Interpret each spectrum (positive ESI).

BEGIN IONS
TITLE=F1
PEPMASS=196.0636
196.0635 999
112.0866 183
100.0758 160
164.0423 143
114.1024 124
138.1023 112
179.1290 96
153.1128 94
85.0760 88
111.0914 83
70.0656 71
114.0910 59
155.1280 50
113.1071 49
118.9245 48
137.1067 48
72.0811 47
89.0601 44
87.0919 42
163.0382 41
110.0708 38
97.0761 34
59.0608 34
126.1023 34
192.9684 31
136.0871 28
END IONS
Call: Ion formula probably C6H14NO4S+. Elutes at 6.7 min.

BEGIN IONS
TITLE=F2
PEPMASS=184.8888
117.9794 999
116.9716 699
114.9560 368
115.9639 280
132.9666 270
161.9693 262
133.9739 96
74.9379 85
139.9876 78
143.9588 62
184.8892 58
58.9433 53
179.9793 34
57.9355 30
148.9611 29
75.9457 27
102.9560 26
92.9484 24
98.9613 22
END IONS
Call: Reads as inorganic or metal-containing ion. Estimated probability 0.80. Elutes at 6.7 min.

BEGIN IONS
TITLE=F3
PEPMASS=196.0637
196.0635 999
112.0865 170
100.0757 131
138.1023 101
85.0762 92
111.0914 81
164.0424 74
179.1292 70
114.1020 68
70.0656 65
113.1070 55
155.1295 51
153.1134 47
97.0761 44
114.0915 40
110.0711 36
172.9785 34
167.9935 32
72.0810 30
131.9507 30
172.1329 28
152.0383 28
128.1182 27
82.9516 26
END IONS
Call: Ion formula probably C6H14NO4S+. Elutes at 6.7 min.

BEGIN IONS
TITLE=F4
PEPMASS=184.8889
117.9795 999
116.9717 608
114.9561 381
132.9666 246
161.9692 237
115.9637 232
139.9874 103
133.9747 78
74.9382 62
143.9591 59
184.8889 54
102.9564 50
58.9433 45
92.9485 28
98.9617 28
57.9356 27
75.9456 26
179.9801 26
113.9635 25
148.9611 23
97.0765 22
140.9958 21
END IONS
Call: Reads as inorganic or metal-containing ion. Estimated probability 0.80. Elutes at 6.8 min.

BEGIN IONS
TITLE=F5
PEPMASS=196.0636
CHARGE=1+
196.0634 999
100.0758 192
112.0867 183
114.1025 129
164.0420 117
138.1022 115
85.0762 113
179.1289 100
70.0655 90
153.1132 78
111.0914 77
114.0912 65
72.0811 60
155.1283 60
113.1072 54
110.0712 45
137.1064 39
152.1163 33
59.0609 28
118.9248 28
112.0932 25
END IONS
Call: Likely MES, O=S(=O)(O)CCN1CCOCC1 (C6H13NO4S, [M+H]+). Elutes at 6.8 min.

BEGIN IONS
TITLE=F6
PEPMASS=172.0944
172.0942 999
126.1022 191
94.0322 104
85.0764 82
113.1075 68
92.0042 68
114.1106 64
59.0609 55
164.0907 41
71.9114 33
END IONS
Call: Small ions: 126.1022 C6H12N3+. Elutes at 6.8 min.

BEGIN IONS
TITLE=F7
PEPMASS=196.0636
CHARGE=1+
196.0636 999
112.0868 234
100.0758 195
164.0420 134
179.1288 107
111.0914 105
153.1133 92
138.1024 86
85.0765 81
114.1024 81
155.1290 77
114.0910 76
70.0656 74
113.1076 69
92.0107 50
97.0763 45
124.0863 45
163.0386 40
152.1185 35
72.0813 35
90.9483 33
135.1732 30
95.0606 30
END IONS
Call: Ion formula probably C6H14NO4S+. Elutes at 6.8 min.

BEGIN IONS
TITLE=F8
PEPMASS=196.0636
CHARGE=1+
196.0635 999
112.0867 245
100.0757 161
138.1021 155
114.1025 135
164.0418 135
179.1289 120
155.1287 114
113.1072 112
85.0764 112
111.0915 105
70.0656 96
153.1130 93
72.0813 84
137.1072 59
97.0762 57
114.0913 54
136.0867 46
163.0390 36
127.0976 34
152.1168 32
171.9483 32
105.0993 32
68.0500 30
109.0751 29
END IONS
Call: Ion formula probably C6H14NO4S+. Elutes at 6.9 min.

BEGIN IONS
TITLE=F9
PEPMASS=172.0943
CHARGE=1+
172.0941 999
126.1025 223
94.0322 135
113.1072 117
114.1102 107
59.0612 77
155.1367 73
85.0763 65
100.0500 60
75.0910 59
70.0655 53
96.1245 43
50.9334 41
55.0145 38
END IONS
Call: Small ions: 100.0500 C3H6N3O+. Elutes at 6.9 min.

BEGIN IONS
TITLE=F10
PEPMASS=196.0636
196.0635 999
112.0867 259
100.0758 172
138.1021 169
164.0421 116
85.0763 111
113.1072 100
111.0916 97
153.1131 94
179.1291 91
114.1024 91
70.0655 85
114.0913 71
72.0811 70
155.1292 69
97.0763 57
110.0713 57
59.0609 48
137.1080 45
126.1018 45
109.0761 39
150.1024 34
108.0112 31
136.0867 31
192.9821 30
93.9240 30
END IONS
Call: Ion formula probably C6H14NO4S+. Elutes at 6.9 min.

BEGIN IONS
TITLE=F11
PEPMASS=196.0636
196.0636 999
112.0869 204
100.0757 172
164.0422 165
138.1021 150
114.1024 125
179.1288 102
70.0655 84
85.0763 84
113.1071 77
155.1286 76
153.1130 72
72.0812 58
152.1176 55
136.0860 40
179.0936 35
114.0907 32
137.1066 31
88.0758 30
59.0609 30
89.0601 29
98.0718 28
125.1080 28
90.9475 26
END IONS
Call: Ion formula probably C6H14NO4S+. Elutes at 7.0 min.

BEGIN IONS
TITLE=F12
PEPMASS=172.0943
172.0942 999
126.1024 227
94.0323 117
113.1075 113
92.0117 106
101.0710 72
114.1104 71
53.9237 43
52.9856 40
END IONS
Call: Small ions: 101.0710 C4H9N2O+. Elutes at 7.0 min.

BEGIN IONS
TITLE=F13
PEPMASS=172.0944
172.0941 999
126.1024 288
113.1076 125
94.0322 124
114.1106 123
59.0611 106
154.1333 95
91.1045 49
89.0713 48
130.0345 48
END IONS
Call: No annotation. Elutes at 7.0 min.

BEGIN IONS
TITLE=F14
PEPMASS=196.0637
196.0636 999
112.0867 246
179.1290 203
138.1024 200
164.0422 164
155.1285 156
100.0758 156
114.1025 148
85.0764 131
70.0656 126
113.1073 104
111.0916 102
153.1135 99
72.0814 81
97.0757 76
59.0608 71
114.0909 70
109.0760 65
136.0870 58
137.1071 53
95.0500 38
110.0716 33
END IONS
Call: Ion formula probably C6H14NO4S+. Elutes at 7.1 min.

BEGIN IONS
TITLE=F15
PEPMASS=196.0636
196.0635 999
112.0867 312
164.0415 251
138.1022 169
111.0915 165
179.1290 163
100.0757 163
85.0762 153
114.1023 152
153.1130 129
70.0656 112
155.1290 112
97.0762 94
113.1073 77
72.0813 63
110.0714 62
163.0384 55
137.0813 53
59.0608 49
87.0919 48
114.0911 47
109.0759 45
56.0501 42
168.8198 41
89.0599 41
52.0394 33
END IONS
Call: Ion formula probably C6H14NO4S+. Much of the strong signal is not assigned to this ion. Elutes at 7.1 min.

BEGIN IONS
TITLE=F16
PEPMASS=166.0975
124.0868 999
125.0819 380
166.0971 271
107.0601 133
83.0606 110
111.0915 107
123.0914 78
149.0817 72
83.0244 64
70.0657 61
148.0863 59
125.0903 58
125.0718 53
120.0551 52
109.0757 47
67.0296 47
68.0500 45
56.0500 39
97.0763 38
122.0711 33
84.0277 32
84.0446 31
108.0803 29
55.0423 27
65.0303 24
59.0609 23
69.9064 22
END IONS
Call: C8H12N3O+; most likely C8H11N3O as [M+H]+. No structure assigned. Estimated probability 0.88. Elutes at 7.2 min.
Candidates for C8H11N3O [M+H]+, with the chance of each: 9% N-(2,5-dimethylpyrimidin-4-yl)acetamide, CC(=O)Nc1nc(C)ncc1C (in silico); 4% CC(=O)Nc1cnc(C)nc1C (in silico); 4% CC(=O)Nc1nc(C)cnc1C (in silico); 83% other
Peak formulas, by exact mass: m/z 67.0296 C3H3N2+ loss of C5H9NO; m/z 68.0500 C4H6N+ loss of C4H6N2O; m/z 70.0657 C4H8N+ loss of C4H4N2O; m/z 83.0244 C3H3N2O+ loss of C5H9N; m/z 83.0606 C4H7N2+ loss of C4H5NO; m/z 107.0601 C6H7N2+ loss of C2H5NO; m/z 109.0757 C6H9N2+ loss of C2H3NO; m/z 111.0915 C6H11N2+ loss of C2HNO; m/z 120.0551 C6H6N3+ loss of C2H6O; m/z 123.0914 C7H11N2+ loss of HNCO; m/z 124.0868 C6H10N3+ loss of C2H2O; m/z 125.0718 C6H9N2O+ loss of C2H3N; m/z 148.0863 C8H10N3+ loss of H2O; m/z 166.0971 C8H12N3O+ (precursor)

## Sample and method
Acquired on: LTQ Orbitrap
Preparation in this study: Pure compounds analysed by LC-MS/MS on an LTQ Orbitrap in positive ion mode.
Method: LTQ Orbitrap, positive mode
Material: pure plant-isolated natural compound
Run type: standard
Project: MSMS-Chooser-[PF078-Stds-01]
